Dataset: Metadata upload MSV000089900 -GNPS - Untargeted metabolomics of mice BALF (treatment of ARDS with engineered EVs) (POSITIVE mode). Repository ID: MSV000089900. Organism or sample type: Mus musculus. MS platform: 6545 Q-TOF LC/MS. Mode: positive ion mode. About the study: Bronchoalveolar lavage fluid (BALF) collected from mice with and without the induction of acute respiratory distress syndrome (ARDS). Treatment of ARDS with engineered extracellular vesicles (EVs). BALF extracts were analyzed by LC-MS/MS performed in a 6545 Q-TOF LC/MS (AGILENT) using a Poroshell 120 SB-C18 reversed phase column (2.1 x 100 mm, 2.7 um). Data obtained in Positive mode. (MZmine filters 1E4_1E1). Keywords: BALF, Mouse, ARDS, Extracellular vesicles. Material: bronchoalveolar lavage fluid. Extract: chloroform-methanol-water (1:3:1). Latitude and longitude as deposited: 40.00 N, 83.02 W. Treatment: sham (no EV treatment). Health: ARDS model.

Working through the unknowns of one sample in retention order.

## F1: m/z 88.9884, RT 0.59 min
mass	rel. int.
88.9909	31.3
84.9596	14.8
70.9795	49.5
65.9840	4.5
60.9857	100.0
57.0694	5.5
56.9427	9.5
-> Reads as inorganic or metal-containing ion.

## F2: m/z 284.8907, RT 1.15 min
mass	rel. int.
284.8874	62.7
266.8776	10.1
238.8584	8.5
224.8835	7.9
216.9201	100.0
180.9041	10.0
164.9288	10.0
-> Reads as inorganic or metal-containing ion.

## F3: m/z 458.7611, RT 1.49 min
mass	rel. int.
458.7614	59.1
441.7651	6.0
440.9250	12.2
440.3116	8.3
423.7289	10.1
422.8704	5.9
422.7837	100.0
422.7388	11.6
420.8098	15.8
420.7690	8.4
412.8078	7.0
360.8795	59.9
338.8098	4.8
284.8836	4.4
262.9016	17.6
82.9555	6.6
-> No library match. Formula: undetermined. Precursor loses HCl to 422.7837, 2 H2O to 422.7388.

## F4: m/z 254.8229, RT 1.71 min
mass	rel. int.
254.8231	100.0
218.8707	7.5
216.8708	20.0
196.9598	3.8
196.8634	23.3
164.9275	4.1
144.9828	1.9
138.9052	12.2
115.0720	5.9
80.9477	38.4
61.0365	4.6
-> Reads as salt cluster ion (Cl4Na5+).

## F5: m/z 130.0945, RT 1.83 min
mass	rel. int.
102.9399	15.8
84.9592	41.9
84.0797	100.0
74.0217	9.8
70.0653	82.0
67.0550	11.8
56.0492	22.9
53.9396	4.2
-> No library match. Formula: undetermined.

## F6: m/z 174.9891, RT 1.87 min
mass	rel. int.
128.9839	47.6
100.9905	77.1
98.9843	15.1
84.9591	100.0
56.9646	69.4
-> Reads as inorganic or metal-containing ion.

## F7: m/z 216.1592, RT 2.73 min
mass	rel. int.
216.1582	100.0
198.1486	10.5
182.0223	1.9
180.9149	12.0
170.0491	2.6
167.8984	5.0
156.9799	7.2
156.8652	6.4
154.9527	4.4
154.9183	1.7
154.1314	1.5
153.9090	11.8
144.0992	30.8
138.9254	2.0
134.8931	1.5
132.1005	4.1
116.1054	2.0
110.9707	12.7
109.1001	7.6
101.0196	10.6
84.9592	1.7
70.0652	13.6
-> C11H22NO3+; most likely C11H21NO3 as [M+H]+. No structure assigned.

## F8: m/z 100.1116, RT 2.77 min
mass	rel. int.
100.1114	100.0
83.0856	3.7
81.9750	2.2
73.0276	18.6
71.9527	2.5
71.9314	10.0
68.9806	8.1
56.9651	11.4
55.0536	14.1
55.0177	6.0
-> Composition C6H14N+; not identified further.

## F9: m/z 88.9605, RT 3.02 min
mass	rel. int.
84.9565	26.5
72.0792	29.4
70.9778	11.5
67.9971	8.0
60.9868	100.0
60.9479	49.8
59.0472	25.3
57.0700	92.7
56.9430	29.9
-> Reads as inorganic or metal-containing ion.

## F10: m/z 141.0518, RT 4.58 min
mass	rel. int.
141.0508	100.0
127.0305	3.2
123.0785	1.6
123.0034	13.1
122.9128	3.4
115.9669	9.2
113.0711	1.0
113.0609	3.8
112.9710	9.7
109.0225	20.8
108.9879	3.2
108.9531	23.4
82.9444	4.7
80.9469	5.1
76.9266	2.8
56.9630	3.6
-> Ion formula probably C5H10NaO3+.

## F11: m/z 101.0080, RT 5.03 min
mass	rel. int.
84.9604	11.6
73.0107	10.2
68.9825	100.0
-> Reads as inorganic or metal-containing ion.

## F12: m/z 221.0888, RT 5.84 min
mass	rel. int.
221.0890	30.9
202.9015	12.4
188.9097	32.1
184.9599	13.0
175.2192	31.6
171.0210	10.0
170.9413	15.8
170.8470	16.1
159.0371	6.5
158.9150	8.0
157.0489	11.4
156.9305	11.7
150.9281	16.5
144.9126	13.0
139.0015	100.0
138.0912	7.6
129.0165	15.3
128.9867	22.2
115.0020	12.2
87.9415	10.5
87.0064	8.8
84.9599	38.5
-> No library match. Formula: undetermined.

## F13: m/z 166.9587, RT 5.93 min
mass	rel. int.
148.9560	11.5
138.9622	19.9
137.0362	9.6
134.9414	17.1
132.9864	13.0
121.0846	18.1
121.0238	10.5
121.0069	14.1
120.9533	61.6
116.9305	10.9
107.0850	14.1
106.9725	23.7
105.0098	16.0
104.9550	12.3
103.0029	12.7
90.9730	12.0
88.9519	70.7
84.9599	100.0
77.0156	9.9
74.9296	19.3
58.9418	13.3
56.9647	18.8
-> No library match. Formula: undetermined. Precursor loses CH2O2 to 120.9533.

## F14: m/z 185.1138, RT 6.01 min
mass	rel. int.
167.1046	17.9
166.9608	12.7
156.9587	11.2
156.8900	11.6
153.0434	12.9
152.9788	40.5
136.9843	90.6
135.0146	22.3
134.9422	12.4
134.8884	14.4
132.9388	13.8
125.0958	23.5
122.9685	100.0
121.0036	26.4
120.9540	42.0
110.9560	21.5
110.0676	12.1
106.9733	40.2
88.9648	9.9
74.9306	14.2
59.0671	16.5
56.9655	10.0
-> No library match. Formula: undetermined.

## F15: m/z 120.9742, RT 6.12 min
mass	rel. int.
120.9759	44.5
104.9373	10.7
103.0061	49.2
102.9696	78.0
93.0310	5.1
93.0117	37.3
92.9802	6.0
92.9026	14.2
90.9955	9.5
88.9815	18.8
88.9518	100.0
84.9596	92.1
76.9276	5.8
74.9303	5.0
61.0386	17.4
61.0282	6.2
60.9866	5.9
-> Reads as inorganic or metal-containing ion.

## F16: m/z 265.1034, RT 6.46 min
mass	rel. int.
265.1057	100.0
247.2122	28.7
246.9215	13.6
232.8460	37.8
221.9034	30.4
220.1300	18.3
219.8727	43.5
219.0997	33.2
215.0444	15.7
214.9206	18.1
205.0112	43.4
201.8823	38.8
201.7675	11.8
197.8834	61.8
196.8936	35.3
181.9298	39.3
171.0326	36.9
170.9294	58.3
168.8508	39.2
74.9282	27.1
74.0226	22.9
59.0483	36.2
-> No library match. Formula: undetermined.

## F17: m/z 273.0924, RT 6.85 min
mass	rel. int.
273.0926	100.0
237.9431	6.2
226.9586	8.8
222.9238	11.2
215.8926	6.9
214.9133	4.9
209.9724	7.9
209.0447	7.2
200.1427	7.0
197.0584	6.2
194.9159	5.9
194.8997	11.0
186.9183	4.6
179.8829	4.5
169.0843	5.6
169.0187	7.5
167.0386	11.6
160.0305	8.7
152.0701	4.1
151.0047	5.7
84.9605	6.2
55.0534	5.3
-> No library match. Formula: undetermined.

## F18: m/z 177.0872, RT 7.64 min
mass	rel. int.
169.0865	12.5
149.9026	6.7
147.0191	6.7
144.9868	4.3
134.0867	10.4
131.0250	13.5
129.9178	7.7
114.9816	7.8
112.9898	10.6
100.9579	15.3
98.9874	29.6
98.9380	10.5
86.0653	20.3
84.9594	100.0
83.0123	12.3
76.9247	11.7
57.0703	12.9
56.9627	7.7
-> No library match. Formula: undetermined.

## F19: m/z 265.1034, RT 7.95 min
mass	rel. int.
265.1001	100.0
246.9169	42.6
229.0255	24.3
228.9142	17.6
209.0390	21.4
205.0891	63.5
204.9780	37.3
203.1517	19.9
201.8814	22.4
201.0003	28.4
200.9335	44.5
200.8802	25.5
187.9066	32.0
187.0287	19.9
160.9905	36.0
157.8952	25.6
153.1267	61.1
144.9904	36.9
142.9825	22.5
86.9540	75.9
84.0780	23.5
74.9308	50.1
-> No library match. Formula: undetermined.

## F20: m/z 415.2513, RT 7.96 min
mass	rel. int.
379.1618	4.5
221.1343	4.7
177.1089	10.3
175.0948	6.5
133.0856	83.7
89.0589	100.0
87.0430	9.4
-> Ion formula probably C18H39O10+. This ion alone may not settle the call.
Peak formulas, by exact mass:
m/z 175.0948 C8H15O4+
m/z 133.0856 C6H13O3+
m/z 89.0589 C4H9O2+
m/z 87.0430 C4H7O2+

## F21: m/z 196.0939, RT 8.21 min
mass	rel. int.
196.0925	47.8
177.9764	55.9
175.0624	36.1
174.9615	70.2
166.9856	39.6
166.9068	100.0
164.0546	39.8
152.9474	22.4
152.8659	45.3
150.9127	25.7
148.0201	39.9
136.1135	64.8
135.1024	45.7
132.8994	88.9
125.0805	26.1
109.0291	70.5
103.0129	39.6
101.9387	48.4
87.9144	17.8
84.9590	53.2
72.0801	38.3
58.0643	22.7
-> Composition C8H15NNaO3+; not identified further. This ion alone may not settle the call. Much of the strong signal is not assigned to this ion.

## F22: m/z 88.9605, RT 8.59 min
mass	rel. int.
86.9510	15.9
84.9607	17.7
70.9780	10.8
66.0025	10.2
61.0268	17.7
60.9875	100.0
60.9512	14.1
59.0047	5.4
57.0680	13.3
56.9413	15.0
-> Reads as inorganic or metal-containing ion.
